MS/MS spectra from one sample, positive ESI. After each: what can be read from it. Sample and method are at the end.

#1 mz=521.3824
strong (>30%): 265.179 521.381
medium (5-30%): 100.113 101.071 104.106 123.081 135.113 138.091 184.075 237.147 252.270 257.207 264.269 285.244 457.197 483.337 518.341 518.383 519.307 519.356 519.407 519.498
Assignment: Low-mass fragments fit 104.106 C5H14NO+, 101.071 C4H9N2O+, 100.113 C6H14N+. Often a marker: 104.106 (choline); isomers are possible. Formula: undetermined. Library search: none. It comes off at 515 s.

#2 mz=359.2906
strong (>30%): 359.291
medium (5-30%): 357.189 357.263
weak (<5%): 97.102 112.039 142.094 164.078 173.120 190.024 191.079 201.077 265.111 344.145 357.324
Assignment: Best ion formula, uncertain: C22H40NaO2+. Another ion of the same compound would help confirm this. It comes off at 524 s.

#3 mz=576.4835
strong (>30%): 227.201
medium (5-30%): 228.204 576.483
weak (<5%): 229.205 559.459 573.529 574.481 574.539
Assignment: [M+NH4]+ of C32H62O7; a weak lead is CCCCCCCCCCCC(=O)OCCOCCOCCOCCOC(=O)CCCCCCCCCCC or something close to it. Estimated probability 0.65. It comes off at 544 s.
Assigned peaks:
m/z 576.483 C32H66NO7+ precursor
m/z 227.201 C14H27O2+
Chance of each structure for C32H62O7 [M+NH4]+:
CCCCCCCCCCCC(=O)OCCOCCOCCOCCOC(=O)CCCCCCCCCCC, p=65%
other, p=35%

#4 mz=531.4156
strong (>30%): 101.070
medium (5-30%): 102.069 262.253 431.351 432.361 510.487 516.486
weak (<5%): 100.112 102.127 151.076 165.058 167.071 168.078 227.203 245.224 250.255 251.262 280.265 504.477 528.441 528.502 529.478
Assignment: Low-mass fragments fit 101.070 C4H9N2O+. Ranked ion formulas (unconfirmed): C32H55N2O4+ (score 0.10, explains 77%). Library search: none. It comes off at 546 s.

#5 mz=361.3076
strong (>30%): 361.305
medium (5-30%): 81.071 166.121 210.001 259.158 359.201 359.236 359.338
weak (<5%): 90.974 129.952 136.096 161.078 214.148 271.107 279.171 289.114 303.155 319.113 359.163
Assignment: Best ion formula, uncertain: C22H42NaO2+. Another ion of the same compound would help confirm this. It comes off at 549 s.

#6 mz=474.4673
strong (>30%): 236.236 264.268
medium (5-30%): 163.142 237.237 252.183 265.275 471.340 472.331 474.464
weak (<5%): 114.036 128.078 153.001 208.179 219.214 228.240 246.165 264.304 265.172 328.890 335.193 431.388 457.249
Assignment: Best ion formula, uncertain: C32H60NO+. Another ion of the same compound would help confirm this. Estimated probability 0.79. It comes off at 553 s.
Assigned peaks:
m/z 474.464 C32H60NO+ precursor
m/z 264.268 C18H34N+
m/z 236.236 C16H30N+

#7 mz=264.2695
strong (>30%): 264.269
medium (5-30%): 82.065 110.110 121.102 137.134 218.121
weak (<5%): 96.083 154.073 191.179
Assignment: Best ion formula, uncertain: C18H34N+. May be an in-source fragment. Estimated probability 0.66. It comes off at 587 s.
Assigned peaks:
m/z 264.269 C18H34N+ precursor
m/z 191.179 C14H23+ (loss of C4H11N)
m/z 137.134 C10H17+
m/z 121.102 C9H13+
m/z 82.065 C5H8N+

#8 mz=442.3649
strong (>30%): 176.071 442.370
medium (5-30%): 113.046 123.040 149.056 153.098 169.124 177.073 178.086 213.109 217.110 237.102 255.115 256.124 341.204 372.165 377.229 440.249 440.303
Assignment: Low-mass fragments fit 169.124 C10H17O2+. Ranked ion formulas (unconfirmed): C24H48N3O4+ (score 0.08, explains 58%). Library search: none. It comes off at 619 s.

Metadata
Organism or sample type: Homo sapiens
MS platform: impact
This injection: material: feces; extract: ethanol-water (9:1); clinical group: healthy; time: day 2; method: C18 reverse phase, ESI positive, Maxis Impact HD
Project: Malawi Legume Study
MassIVE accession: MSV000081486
